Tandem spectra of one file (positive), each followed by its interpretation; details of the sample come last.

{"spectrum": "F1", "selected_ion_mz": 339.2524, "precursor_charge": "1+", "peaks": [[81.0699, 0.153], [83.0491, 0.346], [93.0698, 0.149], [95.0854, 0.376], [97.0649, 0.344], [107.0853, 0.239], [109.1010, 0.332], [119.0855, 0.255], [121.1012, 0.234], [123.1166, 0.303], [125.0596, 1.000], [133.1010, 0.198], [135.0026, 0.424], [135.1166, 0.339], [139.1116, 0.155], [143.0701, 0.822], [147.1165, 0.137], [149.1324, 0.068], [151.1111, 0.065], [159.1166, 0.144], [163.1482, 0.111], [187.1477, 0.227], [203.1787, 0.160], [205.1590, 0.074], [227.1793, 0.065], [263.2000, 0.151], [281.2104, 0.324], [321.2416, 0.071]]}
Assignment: Ion C20H35O4+, likely [M+H]+ of C20H34O4; structure open. Confidence 0.75. It comes off at 4.9 min.
Peak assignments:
m/z 81.0699 C6H9+
m/z 83.0491 C5H7O+
m/z 93.0698 C7H9+
m/z 95.0854 C7H11+
m/z 97.0649 C6H9O+
m/z 107.0853 C8H11+
m/z 109.1010 C8H13+
m/z 119.0855 C9H11+
m/z 121.1012 C9H13+
m/z 123.1166 C9H15+
m/z 125.0596 C7H9O2+
m/z 133.1010 C10H13+
m/z 135.1166 C10H15+
m/z 139.1116 C9H15O+
m/z 143.0701 C7H11O3+
m/z 147.1165 C11H15+
m/z 149.1324 C11H17+
m/z 151.1111 C10H15O+
m/z 159.1166 C12H15+
m/z 163.1482 C12H19+
m/z 203.1787 C15H23+
m/z 205.1590 C14H21O+
m/z 227.1793 C17H23+
m/z 263.2000 C17H27O2+ loss of C3H8O2
m/z 281.2104 C17H29O3+ loss of C3H6O
m/z 321.2416 C20H33O3+ loss of H2O

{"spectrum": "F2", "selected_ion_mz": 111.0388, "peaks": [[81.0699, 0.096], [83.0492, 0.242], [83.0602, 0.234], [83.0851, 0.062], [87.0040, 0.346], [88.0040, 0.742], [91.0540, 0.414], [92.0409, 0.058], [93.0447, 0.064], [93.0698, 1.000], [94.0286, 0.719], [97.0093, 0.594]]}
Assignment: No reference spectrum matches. Formula: undetermined. It comes off at 5.0 min.

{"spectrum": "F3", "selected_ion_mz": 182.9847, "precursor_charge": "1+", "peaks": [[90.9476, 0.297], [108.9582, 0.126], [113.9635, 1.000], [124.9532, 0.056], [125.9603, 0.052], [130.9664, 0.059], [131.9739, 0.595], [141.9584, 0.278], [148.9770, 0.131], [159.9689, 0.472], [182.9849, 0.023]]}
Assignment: Reads as iron adduct ion (FeC5H7N2O2+). Confidence 0.91. It comes off at 5.0 min.

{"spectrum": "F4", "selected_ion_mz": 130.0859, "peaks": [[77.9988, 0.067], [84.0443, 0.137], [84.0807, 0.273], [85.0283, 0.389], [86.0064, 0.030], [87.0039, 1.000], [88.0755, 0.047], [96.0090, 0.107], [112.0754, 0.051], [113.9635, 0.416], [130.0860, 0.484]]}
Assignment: The ion is C6H12NO2+. Some main peaks are unassigned, so the spectrum may be mixed. It comes off at 5.0 min.

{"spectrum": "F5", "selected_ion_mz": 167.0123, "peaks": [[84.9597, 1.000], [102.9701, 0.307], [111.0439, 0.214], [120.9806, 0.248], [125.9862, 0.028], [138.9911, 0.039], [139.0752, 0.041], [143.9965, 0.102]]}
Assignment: Reads as calcium adduct ion (CaC5H7N2O2+). Confidence 0.71. It comes off at 5.1 min.

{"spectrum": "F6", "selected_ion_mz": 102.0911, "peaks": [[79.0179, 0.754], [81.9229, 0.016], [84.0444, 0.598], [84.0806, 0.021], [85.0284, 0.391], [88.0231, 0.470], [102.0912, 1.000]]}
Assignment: The ion is C5H12NO+. It comes off at 5.1 min.

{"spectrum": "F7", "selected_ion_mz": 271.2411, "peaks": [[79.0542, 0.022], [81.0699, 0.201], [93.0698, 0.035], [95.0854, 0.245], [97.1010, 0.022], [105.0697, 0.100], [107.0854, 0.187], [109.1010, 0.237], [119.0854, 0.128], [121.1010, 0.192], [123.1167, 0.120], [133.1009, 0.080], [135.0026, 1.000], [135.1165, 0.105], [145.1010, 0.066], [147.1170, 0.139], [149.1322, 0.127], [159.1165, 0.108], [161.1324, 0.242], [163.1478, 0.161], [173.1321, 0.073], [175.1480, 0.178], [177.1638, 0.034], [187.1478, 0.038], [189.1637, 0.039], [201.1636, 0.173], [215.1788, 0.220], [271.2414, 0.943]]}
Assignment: The ion is C20H31+. Confidence 1.00. It comes off at 5.2 min.
Peak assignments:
m/z 81.0699 C6H9+
m/z 95.0854 C7H11+
m/z 105.0697 C8H9+
m/z 107.0854 C8H11+
m/z 109.1010 C8H13+
m/z 119.0854 C9H11+
m/z 121.1010 C9H13+
m/z 123.1167 C9H15+
m/z 133.1009 C10H13+
m/z 135.1165 C10H15+
m/z 145.1010 C11H13+
m/z 147.1170 C11H15+
m/z 149.1322 C11H17+
m/z 159.1165 C12H15+
m/z 161.1324 C12H17+
m/z 163.1478 C12H19+
m/z 173.1321 C13H17+ loss of C7H14
m/z 175.1480 C13H19+ loss of C7H12
m/z 201.1636 C15H21+ loss of C5H10
m/z 215.1788 C16H23+ loss of C4H8
m/z 271.2414 C20H31+ (precursor)

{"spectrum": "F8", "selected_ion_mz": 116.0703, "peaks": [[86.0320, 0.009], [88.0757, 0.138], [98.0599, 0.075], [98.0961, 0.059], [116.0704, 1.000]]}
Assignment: Ion C5H10NO2+, likely [M+H]+ of C5H9NO2; structure open. Confidence 0.89. It comes off at 5.3 min.
Peak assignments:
m/z 88.0757 C4H10NO+ loss of CO
m/z 98.0599 C5H8NO+ loss of H2O
m/z 116.0704 C5H10NO2+ (precursor)
Chance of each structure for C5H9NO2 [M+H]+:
3-hydroxypiperidin-2-one, O=C1NCCCC1O, p=0.06
3-hydroxy-1,3-dimethylazetidin-2-one, CN1CC(C)(O)C1=O, p=0.05
not listed, p=0.89

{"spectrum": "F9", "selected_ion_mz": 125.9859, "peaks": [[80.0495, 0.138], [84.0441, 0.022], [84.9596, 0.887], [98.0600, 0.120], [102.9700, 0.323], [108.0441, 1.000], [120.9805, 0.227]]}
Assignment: Reads as calcium adduct ion (CaC3H4NO2+). Confidence 0.65. It comes off at 5.4 min.

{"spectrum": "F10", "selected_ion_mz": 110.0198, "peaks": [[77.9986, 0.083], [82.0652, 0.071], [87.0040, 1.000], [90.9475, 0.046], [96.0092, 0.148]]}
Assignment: Reads as magnesium adduct ion (MgC2H4N3O+). A better scan would help confirm this. Confidence 0.90. It comes off at 5.6 min.

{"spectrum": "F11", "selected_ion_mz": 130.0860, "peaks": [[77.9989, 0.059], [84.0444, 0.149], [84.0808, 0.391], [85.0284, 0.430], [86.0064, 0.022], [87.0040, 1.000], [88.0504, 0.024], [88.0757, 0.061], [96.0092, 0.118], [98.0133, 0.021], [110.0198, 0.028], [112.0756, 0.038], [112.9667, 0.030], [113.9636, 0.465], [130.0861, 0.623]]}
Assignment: The ion is C6H12NO2+. It comes off at 5.8 min.

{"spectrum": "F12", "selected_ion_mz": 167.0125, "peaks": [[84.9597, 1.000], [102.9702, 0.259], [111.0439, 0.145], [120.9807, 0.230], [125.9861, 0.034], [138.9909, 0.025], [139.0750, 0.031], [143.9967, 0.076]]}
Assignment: Reads as inorganic or metal-containing ion. Confidence 0.80. It comes off at 5.8 min.

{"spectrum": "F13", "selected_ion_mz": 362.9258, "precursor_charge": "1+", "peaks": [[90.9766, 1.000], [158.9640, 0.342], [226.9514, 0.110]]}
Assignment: Reads as salt cluster ion (C5H5O10Na6+). Confidence 0.94. It comes off at 5.8 min.

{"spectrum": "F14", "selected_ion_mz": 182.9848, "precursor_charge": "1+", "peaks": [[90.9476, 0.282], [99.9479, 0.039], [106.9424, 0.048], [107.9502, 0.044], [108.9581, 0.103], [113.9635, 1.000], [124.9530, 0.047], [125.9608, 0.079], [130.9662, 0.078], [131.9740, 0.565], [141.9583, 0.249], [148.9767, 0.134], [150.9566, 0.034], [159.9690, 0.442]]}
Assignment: Reads as iron adduct ion (FeC5H7N2O2+). Confidence 0.91. It comes off at 6.0 min.

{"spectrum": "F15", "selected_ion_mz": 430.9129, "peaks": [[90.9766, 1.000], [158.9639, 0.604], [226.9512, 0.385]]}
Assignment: Reads as salt cluster ion (C6H6O12Na7+). Confidence 0.84. It comes off at 6.0 min.

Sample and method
Mass spectrometer: Q Exactive
Run details: material: tobacco stain extract; run type: standard; extract: methanol-water (1:1); method: C18 reverse phase, ESI positive, Q Exactive
Dataset: phase2 1000 teeth
Keywords: Teeth, Stains
